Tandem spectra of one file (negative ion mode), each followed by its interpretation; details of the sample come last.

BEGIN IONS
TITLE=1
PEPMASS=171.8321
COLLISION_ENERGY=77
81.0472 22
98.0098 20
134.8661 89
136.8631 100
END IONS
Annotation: Likely inorganic or metal-containing ion. Confidence 0.65. Eluted at 1101 s.

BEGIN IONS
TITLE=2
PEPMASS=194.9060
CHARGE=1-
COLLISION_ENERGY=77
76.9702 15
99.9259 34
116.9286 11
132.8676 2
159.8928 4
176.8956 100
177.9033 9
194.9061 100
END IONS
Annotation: Likely inorganic or metal-containing ion. Confidence 0.80. Eluted at 1102 s.

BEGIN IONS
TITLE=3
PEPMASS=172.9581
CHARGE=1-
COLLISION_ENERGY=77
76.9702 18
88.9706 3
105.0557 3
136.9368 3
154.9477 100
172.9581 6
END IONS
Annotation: Tentative composition C2H5O5S2-. This scan alone may not settle the call. Confidence 0.81. Eluted at 1102 s.
Peak assignments: 172.9581 = C2H5O5S2- (precursor); 154.9477 = C2H3O4S2- (H2O lost); 76.9702 = CHO2S- (CH4O3S lost)

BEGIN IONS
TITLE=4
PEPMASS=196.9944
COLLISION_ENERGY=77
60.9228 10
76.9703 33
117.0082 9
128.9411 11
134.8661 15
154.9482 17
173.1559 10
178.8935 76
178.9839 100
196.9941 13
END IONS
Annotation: Likely inorganic or metal-containing ion. This scan alone may not settle the call. Confidence 0.78. The spectrum may be mixed. Eluted at 1102 s.

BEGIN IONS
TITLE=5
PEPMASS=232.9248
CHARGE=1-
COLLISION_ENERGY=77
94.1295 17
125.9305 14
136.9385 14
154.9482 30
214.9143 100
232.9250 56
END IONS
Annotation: Likely inorganic or metal-containing ion. Confidence 0.65. Eluted at 1102 s.

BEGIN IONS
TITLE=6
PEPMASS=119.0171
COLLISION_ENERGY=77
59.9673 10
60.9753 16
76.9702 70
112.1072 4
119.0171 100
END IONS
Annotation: Tentative composition C4H7O2S-. Likely class: Sulfonyls. Confidence 0.51. Eluted at 1103 s.
Peak assignments: 119.0171 = C4H7O2S- (precursor); 76.9702 = CHO2S- (C3H6 lost); 60.9753 = CHOS- (C3H6O lost)

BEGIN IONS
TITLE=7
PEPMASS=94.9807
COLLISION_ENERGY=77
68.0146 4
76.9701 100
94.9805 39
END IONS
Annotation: Ion CH3O3S-, likely [M-H]- of CH4O3S; structure open. This scan alone may not settle the call. Confidence 0.78. Eluted at 1104 s.
Peak assignments: 94.9805 = CH3O3S- (precursor); 76.9701 = CHO2S- (H2O lost)
Candidates for CH4O3S [M-H]-, with the chance of each: Methanesulfonic acid, CS(=O)(=O)O 0.29; C=S(=O)(O)O 0.05; hydroxymethanesulfinic acid, O=S(O)CO 0.03; not listed 0.63

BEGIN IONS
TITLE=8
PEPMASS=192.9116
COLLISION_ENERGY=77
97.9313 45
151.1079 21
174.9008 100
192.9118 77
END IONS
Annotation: Likely inorganic or metal-containing ion. This scan alone may not settle the call. Confidence 0.78. Eluted at 1104 s.

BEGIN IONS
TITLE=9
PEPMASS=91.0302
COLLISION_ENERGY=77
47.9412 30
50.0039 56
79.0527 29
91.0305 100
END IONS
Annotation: Composition C5H3N2-; not identified further. This scan alone may not settle the call. Eluted at 1104 s.

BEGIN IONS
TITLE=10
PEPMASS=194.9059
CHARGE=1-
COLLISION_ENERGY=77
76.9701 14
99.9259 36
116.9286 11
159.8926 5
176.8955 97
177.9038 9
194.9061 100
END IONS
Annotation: Likely inorganic or metal-containing ion. Confidence 0.80. Eluted at 1105 s.

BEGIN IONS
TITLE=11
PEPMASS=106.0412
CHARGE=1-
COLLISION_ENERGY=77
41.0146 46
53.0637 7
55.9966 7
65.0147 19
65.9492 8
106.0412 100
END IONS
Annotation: Ion C5H4N3-, likely [M-H]- of C5H5N3; structure open. This scan alone may not settle the call. Confidence 0.91. Eluted at 1105 s.
Peak assignments: 106.0412 = C5H4N3- (precursor); 65.0147 = C3HN2- (C2H3N lost)
Candidates for C5H5N3 [M-H]-, with the chance of each: 5-methyl-1H-pyrazole-3-carbonitrile, Cc1cc(C#N)n[nH]1 0.04; 5-methyl-1H-imidazole-4-carbonitrile, Cc1[nH]cnc1C#N 0.04; 5-methyl-1H-pyrazole-4-carbonitrile, Cc1[nH]ncc1C#N 0.03; not listed 0.89

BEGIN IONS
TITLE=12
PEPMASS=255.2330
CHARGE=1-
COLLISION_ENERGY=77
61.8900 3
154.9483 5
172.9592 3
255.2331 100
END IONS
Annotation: Composition C16H31O2-; not identified further. This scan alone may not settle the call. Eluted at 1105 s.

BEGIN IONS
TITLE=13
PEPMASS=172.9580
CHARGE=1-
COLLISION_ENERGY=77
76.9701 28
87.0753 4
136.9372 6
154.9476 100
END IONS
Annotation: Tentative composition C2H5O5S2-. This scan alone may not settle the call. Confidence 0.81. Eluted at 1105 s.
Peak assignments: 154.9476 = C2H3O4S2- (H2O lost); 136.9372 = C2HO3S2- (2 H2O lost); 76.9701 = CHO2S- (CH4O3S lost)

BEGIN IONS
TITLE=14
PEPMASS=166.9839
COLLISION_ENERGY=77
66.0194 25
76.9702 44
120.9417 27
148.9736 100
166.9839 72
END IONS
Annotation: Likely inorganic or metal-containing ion. Confidence 0.80. Eluted at 1106 s.

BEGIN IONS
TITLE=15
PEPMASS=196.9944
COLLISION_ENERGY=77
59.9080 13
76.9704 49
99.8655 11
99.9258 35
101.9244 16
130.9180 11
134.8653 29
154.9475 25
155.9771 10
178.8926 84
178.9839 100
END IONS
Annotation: Likely inorganic or metal-containing ion. Confidence 0.80. The spectrum may be mixed. Eluted at 1106 s.

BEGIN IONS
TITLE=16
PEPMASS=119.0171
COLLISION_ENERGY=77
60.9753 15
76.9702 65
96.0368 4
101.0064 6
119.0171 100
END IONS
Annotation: Tentative composition C4H7O2S-. Likely class: Sulfonyls. Confidence 0.51. Eluted at 1107 s.
Peak assignments: 119.0171 = C4H7O2S- (precursor); 101.0064 = C4H5OS- (H2O lost); 76.9702 = CHO2S- (C3H6 lost); 60.9753 = CHOS- (C3H6O lost)

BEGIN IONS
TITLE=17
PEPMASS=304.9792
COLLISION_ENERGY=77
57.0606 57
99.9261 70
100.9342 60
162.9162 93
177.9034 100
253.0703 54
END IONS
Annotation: Likely inorganic or metal-containing ion. Confidence 0.80. Eluted at 1107 s.

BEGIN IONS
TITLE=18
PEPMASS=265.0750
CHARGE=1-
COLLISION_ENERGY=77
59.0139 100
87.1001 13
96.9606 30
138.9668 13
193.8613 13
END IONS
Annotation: Tentative composition C10H17O6S-. Confidence 0.60. Eluted at 1107 s.
Peak assignments: 96.9606 = HO4S- (C10H16O2 lost); 59.0139 = C2H3O2-

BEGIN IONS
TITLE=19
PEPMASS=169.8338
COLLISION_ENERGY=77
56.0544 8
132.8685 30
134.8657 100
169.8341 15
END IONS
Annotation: Likely inorganic or metal-containing ion. This scan alone may not settle the call. Confidence 0.78. Eluted at 1107 s.

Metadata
Instrument: Thermo Orbitrap Exploris 240
This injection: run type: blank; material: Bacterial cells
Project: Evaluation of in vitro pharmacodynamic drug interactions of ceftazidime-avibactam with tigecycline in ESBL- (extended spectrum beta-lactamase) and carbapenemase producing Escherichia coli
